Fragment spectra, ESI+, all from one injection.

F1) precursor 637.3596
166.0856 5.6 "C9H12NO2+"
180.1010 17.2 "C10H14NO2+"
208.0952 13.6 "C11H14NO3+"
289.1534 100.0 "C16H21N2O3+"
290.1567 36.4
291.1689 47.0 "C16H23N2O3+"
299.1382 9.9 "C17H19N2O3+"
303.1683 4.4 "C17H23N2O3+"
305.1827 4.1
317.1486 4.4 "C17H21N2O4+"
331.1634 15.4 "C18H23N2O4+"
332.1670 7.7
333.1786 10.2 "C18H25N2O4+"
366.2176 7.4
387.1866 5.4 "C16H27N4O7+"
480.2414 5.7
512.2653 11.3 "C32H36N2O4+•"
564.3809 13.3
ID: Ion formula probably C35H49N4O7+. Confidence 0.72. It comes off at 8.2 min.

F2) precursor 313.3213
268.2627 100.0 "C17H34NO+ loss of C2H7N"
269.2658 21.6
313.3203 88.0 "C19H41N2O+ precursor"
ID: [M+H]+ of C19H40N2O; probably N-[3-(dimethylamino)propyl]tetradecanamide, CCCCCCCCCCCCCC(=O)NCCCN(C)C or a near isomer. Class: Fatty Acyls. Confidence 0.81. It comes off at 8.8 min.
Ranked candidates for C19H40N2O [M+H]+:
  N-[3-(dimethylamino)propyl]tetradecanamide, CCCCCCCCCCCCCC(=O)NCCCN(C)C 81%
  not listed 19%

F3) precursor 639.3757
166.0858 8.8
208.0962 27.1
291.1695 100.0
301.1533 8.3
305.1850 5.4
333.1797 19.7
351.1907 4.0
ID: Formula candidates: C35H51N4O7+ (score 0.10, explains 100%). It comes off at 8.4 min.

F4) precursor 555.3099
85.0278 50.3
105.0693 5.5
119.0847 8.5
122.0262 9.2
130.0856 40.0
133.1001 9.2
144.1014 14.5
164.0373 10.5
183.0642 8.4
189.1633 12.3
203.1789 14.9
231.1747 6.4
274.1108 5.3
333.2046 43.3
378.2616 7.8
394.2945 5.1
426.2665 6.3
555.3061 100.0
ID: Mass differences fit C5H7NO3 to 426.2665. Formula candidates: C28H47N2O7S+ (score 0.66, explains 96%). Under C28H47N2O7S+: assigned ions: 426.2665 C23H40NO4S+, 394.2945 C23H40NO4+, 378.2616 C22H36NO4+, 333.2046 C20H29O4+, 274.1108 C12H20NO4S+, 203.1789 C15H23+, 189.1633 C14H21+, 183.0642 C9H11O4+, 164.0373 C5H10NO3S+, 144.1014 C7H14NO2+, 133.1001 C10H13+, 130.0856 C6H12NO2+, 122.0262 C3H8NO2S+, 119.0847 C9H11+, 105.0693 C8H9+, 85.0278 C4H5O2+. It comes off at 8.2 min.

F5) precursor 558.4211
57.0694 5.7 "C4H9+"
71.0850 22.9 "C5H11+"
73.0642 4.5 "C4H9O+"
85.1004 15.1 "C6H13+"
87.0435 6.0 "C4H7O2+"
89.0590 100.0 "C4H9O2+"
107.0695 7.5 "C4H11O3+"
117.0905 7.7 "C6H13O2+"
127.1472 4.8 "C9H19+"
133.0851 88.0 "C6H13O3+"
177.1111 22.9 "C8H17O4+"
ID: Tentatively CCCCCCCCCOCCOCCOCCOCCOCCOCCOCCOCCOCCO (C27H56O10, [M+NH4]+). Class: Organooxygen compounds. Confidence 0.54. It comes off at 9.1 min.
Ranked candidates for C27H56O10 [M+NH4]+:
  CCCCCCCCCOCCOCCOCCOCCOCCOCCOCCOCCOCCO 54%
  not listed 46%

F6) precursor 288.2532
70.0647 4.4 "C4H8N+"
88.0752 100.0 "C4H10NO+"
106.0857 24.5 "C4H12NO2+ loss of C12H22O"
227.2000 63.5 "C14H27O2+ loss of C2H7NO"
228.2034 8.6
288.2527 32.8 "C16H34NO3+ precursor"
ID: Tentatively Lauryl diethanolamide, CCCCCCCCCCCC(=O)N(CCO)CCO or a related isomer (C16H33NO3, [M+H]+). Class: Fatty Acyls. Confidence 0.61. It comes off at 8.5 min.
Ranked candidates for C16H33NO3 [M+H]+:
  Lauryl diethanolamide, CCCCCCCCCCCC(=O)N(CCO)CCO 61%
  2-(2-hydroxyethylamino)ethyl dodecanoate, CCCCCCCCCCCC(=O)OCCNCCO 6%
  not listed 33%

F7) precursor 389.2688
97.0642 39.5 "C6H9O+"
109.0642 39.5 "C7H9O+"
121.0643 5.3 "C8H9O+"
123.0799 9.1 "C8H11O+"
177.1270 9.2 "C12H17O+"
211.1474 5.6 "C16H19+ loss of C8H18O4"
229.1582 8.4 "C16H21O+ loss of C8H16O3"
257.1893 7.2 "C18H25O+ loss of C6H12O3"
275.2001 5.7 "C18H27O2+ loss of C6H10O2"
317.2257 8.4 "C24H29+ loss of H8O4"
325.2514 12.0 "C23H33O+ loss of CH2O2 + H2O"
335.2360 45.0 "C24H31O+ loss of 3 H2O"
336.2393 16.0
353.2465 72.8 "C24H33O2+ loss of 2 H2O"
354.2498 27.1
371.2570 100.0 "C24H35O3+ loss of H2O"
372.2602 34.3
389.2680 63.0 "C24H37O4+ precursor"
ID: Tentatively 12beta-Hydroxy-3-oxochol-4-en-24-oic Acid, CC(CCC(=O)O)C1CCC2C3CCC4=CC(=O)CCC4(C)C3CC(O)C12C or a related isomer (C24H36O4, [M+H]+). Class: Steroids and steroid derivatives. Confidence 0.51. It comes off at 8.2 min.
Ranked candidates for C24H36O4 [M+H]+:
  12beta-Hydroxy-3-oxochol-4-en-24-oic Acid, CC(CCC(=O)O)C1CCC2C3CCC4=CC(=O)CCC4(C)C3CC(O)C12C 34%
  6beta-Hydroxy-3-oxochol-4-en-24-oic Acid, CC(CCC(=O)O)C1CCC2C3CC(O)C4=CC(=O)CCC4(C)C3CCC12C 5%
  not listed 61%

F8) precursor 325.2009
209.1167 47.3 "C12H17O3+ loss of C6H12O2"
237.1115 100.0 "C13H17O4+ loss of C5H12O"
238.1148 8.1
269.1377 16.0 "C14H21O5+ loss of C4H8"
ID: Ion C18H29O5+, likely [M+H]+ of C18H28O5; structure open. Confidence 0.82. It comes off at 9.1 min.

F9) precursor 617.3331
313.1531 5.0 "C18H21N2O3+"
315.1686 4.0 "C18H23N2O3+"
406.2108 17.2 "C24H28N3O3+"
461.2289 34.0
492.2467 100.0 "C28H34N3O5+ loss of C7H11NO"
493.2545 93.0
494.2627 8.9 "C28H36N3O5+ loss of C7H9NO"
ID: Ion C35H45N4O6+, likely [M+H]+ of C35H44N4O6; structure open. Class: Tetrapyrroles and derivatives. Confidence 0.86. It comes off at 8.5 min.
Ranked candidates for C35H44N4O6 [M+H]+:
  CCC1=C(C)C(C=c2[nH]c(=Cc3[nH]c(CC4NC(=O)C(C)=C4CC)c(C)c3CCC(=O)OC)c(CCC(=O)OC)c2C)=NC1=O 30%
  CCC1=C(C)C(C=c2[nH]c(=Cc3[nH]c(CC4NC(=O)C(CC)=C4C)c(C)c3CCC(=O)OC)c(CCC(=O)OC)c2C)=NC1=O 6%
  CCC1=C(C)C(=O)N=C1C=c1[nH]c(=Cc2[nH]c(CC3NC(=O)C(C)=C3CC)c(C)c2CCC(=O)OC)c(CCC(=O)OC)c1C 4%
  not listed 60%

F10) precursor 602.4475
57.0698 4.8 "C4H9+"
71.0849 24.1 "C5H11+"
73.0645 4.9 "C4H9O+"
85.1003 20.2 "C6H13+"
87.0434 6.1 "C4H7O2+"
89.0589 100.0 "C4H9O2+"
107.0694 9.3 "C4H11O3+"
117.0900 7.7 "C6H13O2+"
130.0857 4.4
131.0692 4.8 "C6H11O3+"
133.0850 85.2 "C6H13O3+"
177.1109 25.3 "C8H17O4+"
215.1991 4.6 "C13H27O2+"
ID: Tentatively CCCCCCCCCOCCOCCOCCOCCOCCOCCOCCOCCOCCOCCO (C29H60O11, [M+NH4]+). Class: Organooxygen compounds. Confidence 0.59. It comes off at 9.1 min.
Ranked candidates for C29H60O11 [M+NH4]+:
  CCCCCCCCCOCCOCCOCCOCCOCCOCCOCCOCCOCCOCCO 59%
  not listed 41%

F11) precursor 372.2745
67.0538 2.5 "C5H7+"
81.0695 24.0 "C6H9+"
95.0851 22.5 "C7H11+"
96.0884 2.3
99.0436 47.3 "C5H7O2+"
100.0469 3.4
137.1321 53.5 "C10H17+"
138.1354 8.3
155.1427 40.4 "C10H19O+"
156.1460 6.0
158.1172 3.6 "C8H16NO2+"
159.0648 5.5 "C7H11O4+"
313.2004 13.4 "C17H29O5+ loss of C3H9N"
314.2039 3.6
343.0805 5.6
358.1045 4.3
372.2739 100.0 "C20H38NO5+ precursor"
ID: Ion formula probably C20H38NO5+. Confidence 0.88. It comes off at 8.3 min.

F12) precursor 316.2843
70.0647 4.4 "C4H8N+"
88.0751 100.0 "C4H10NO+"
89.0783 4.3
106.0856 26.9 "C4H12NO2+"
255.2310 62.8 "C16H31O2+ loss of C2H7NO"
256.2344 10.7
316.2837 30.7 "C18H38NO3+ precursor"
ID: [M+H]+ of C18H37NO3; probably N,N-bis(2-hydroxyethyl)tetradecanamide, CCCCCCCCCCCCCC(=O)N(CCO)CCO or a near isomer. Class: Fatty Acyls. Confidence 0.72. It comes off at 8.9 min.
Ranked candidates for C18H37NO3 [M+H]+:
  N,N-bis(2-hydroxyethyl)tetradecanamide, CCCCCCCCCCCCCC(=O)N(CCO)CCO 72%
  not listed 28%

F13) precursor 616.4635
59.0487 69.7 "C3H7O+"
73.0647 7.2 "C4H9O+"
99.0798 5.1 "C6H11O+"
115.0754 10.8 "C6H11O2+"
117.0545 5.3 "C5H9O3+"
117.0904 100.0 "C6H13O2+"
131.0696 23.5 "C6H11O3+"
145.0858 5.6 "C7H13O3+"
175.1323 23.2 "C9H19O3+"
233.1744 10.0 "C12H25O4+"
ID: [M+NH4]+ of C30H62O11, probably PPG (10), CC(O)COC(C)COC(C)COC(C)COC(C)COC(C)COC(C)COC(C)COC(C)COC(C)CO. Confidence 0.78. It comes off at 8.3 min.
Ranked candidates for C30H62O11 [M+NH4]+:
  PPG (10), CC(O)COC(C)COC(C)COC(C)COC(C)COC(C)COC(C)COC(C)COC(C)COC(C)CO 78%
  CC(O)COC(C)COC(C)COC(C)COC(C)COCC(C)OCC(C)OCC(C)OCC(C)OCC(C)O 6%
  not listed 16%

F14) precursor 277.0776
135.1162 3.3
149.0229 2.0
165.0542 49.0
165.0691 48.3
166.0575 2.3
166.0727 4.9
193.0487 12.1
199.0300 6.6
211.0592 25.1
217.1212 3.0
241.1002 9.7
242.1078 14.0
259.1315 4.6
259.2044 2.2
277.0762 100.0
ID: Likely calcium adduct ion: CaC10H21O4S+. Confidence 0.54. It comes off at 8.0 min.

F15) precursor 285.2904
240.2317 100.0 "C15H30NO+ loss of C2H7N"
241.2349 14.4
285.2894 88.0 "C17H37N2O+ precursor"
ID: Ion C17H37N2O+, likely [M+H]+ of C17H36N2O; structure open. Confidence 0.74. It comes off at 8.3 min.
Ranked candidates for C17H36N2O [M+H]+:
  N-[3-(Dimethylamino)propyl]dodecanamide, CCCCCCCCCCCC(=O)NCCCN(C)C 30%
  N-[2-(dimethylamino)ethyl]tridecanamide, CCCCCCCCCCCCC(=O)NCCN(C)C 6%
  N-[3-(ethylamino)propyl]dodecanamide, CCCCCCCCCCCC(=O)NCCCNCC 6%
  not listed 58%

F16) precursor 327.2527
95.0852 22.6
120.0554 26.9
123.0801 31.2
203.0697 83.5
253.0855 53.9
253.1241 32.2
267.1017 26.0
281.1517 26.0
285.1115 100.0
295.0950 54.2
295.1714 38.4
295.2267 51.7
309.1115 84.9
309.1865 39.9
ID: Ion formula probably C19H35O4+. A better scan would help confirm this. It comes off at 8.6 min.

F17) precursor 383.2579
95.0854 5.0 "C7H11+"
107.0854 4.3 "C8H11+"
121.0647 4.0 "C8H9O+"
145.1006 3.9 "C11H13+"
147.0799 11.8 "C10H11O+"
159.0804 5.9 "C11H11O+"
173.0965 6.6
191.1437 4.3
213.1278 5.1
213.1631 3.8 "C16H21+ loss of C9H14O3"
227.1426 5.0 "C16H19O+ loss of C9H16O2"
255.2118 4.8
325.2152 4.5 "C22H29O2+ loss of C3H6O"
333.2202 7.1 "C24H29O+ loss of CH6O2"
351.2246 10.9
365.2082 4.4
365.2485 8.7
383.2560 100.0 "C25H35O3+ precursor"
ID: Ion formula probably C25H35O3+. Confidence 0.89. It comes off at 9.1 min.

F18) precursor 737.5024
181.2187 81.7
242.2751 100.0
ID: Composition C36H74NaO13+; not identified further. Another ion of the same compound would help confirm this. Much of the strong signal is not assigned to this ion. It comes off at 9.0 min.

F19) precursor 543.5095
85.0280 11.8 "C4H5O2+"
99.0436 16.4 "C5H7O2+"
109.8455 5.7
115.0754 6.3 "C6H11O2+"
130.0858 8.9 "C6H12NO2+"
144.0652 6.0 "C6H10NO3+"
144.1015 9.3 "C7H14NO2+"
194.0568 5.6
194.1168 5.9 "C11H16NO2+"
272.2577 100.0 "C16H34NO2+"
307.1893 11.3
316.1209 6.0
326.7266 5.7
409.3401 5.2
418.2123 10.1
418.2575 14.2
488.7372 5.3
523.0200 5.8
ID: Ion formula probably C32H67N2O4+. Confidence 0.78. It comes off at 8.3 min.

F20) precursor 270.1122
105.0329 100.0 "C7H5O+ loss of C9H11NO2"
106.0362 8.1
210.0907 10.9 "C14H12NO+ loss of C2H4O2"
270.1121 26.4 "C16H16NO3+ precursor"
ID: Ion C16H16NO3+, likely [M+H]+ of C16H15NO3; structure open. Class: Organooxygen compounds. Confidence 0.78. It comes off at 8.1 min.
Ranked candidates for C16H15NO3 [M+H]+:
  methyl 5-benzoyl-2,3-dihydro-1H-pyrrolizine-1-carboxylate, COC(=O)C1CCn2c(C(=O)c3ccccc3)ccc21 18%
  methyl 1-benzoyl-2,3-dihydropyrrolizine-1-carboxylate, COC(=O)C1(C(=O)c2ccccc2)CCn2cccc21 3%
  not listed 79%

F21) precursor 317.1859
180.1013 6.7 "C10H14NO2+ loss of C8H11NO"
243.1484 65.4 "C15H19N2O+ loss of C3H6O2"
244.1517 10.5
285.1590 5.8 "C17H21N2O2+ loss of CH4O"
317.1846 100.0 "C18H25N2O3+ precursor"
ID: Tentatively CCC1=C(C)C(=O)NC1=Cc1[nH]c(C)c(CCC(=O)OC)c1C or a related isomer (C18H24N2O3, [M+H]+). Class: Tetrapyrroles and derivatives. Confidence 0.51. It comes off at 8.2 min.
Ranked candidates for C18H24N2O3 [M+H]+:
  CCC1=C(C)C(=O)NC1=Cc1[nH]c(C)c(CCC(=O)OC)c1C 14%
  CCC1=C(C)C(=O)NC1=Cc1[nH]c(C)c(C)c1CCC(=O)OC 4%
  not listed 82%

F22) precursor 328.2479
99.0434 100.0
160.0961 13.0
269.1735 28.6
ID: Mass differences fit C3H9N to 269.1735. Formula candidates: C18H34NO4+ (score 0.73, explains 56%). Under C18H34NO4+: main product ions: 269.1735 C15H25O4+, 160.0961 C7H14NO3+, 99.0434 C5H7O2+. It comes off at 8.1 min.

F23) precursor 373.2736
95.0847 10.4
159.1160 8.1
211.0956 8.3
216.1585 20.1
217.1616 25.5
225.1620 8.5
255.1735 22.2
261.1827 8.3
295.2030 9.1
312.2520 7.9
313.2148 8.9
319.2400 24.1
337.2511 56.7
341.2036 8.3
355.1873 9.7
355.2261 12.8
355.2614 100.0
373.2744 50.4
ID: Mass differences fit H2O to 355.2614, 2 H2O to 337.2511, 3 H2O to 319.2400. Formula candidates: C24H37O3+ (score 0.94, explains 57%). Under C24H37O3+: fragments: 355.2614 C24H35O2+, 337.2511 C24H33O+, 319.2400 C24H31+, 313.2148 C21H29O2+, 261.1827 C17H25O2+, 255.1735 C18H23O+, 225.1620 C17H21+, 159.1160 C12H15+, 95.0847 C7H11+. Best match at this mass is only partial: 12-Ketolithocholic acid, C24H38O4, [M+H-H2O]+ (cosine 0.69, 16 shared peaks). It comes off at 8.4 min.

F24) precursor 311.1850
209.1164 55.2 "C12H17O3+ loss of C5H10O2"
237.1112 100.0 "C13H17O4+ loss of C4H10O"
255.1216 17.0 "C13H19O5+ loss of C4H8"
ID: Ion C17H27O5+, likely [M+H]+ of C17H26O5; structure open. Confidence 0.82. It comes off at 8.1 min.

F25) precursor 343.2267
121.0641 100.0 "C8H9O+"
135.1161 20.4 "C10H15+"
157.0712 4.3
161.0946 7.7 "C11H13O+ loss of C11H18O2"
163.1468 4.5 "C12H19+ loss of C10H12O3"
173.0949 6.6 "C12H13O+ loss of C10H18O2"
195.1108 7.3
234.1087 7.3
269.1894 27.0 "C19H25O+ loss of C3H6O2"
284.1907 4.2
297.2173 8.4
325.2145 10.0 "C22H29O2+ loss of H2O"
328.0556 6.8
ID: Tentatively boldenone propionate, CCC(=O)OC1CCC2C3CCC4=CC(=O)C=CC4(C)C3CCC12C or a related isomer (C22H30O3, [M+H]+). Class: Steroids and steroid derivatives. Confidence 0.62. It comes off at 8.3 min.
Ranked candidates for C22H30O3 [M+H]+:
  boldenone propionate, CCC(=O)OC1CCC2C3CCC4=CC(=O)C=CC4(C)C3CCC12C 22%
  3-oxo-23,24-bisnorchola-1,4-dien-22-oate, CC(C(=O)O)C1CCC2C3CCC4=CC(=O)C=CC4(C)C3CCC12C 5%
  not listed 73%

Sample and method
Source given for the study: environmental samples
MS platform: LTQ Orbitrap Elite
Material: seawater or river water, PPL solid-phase extract
Project: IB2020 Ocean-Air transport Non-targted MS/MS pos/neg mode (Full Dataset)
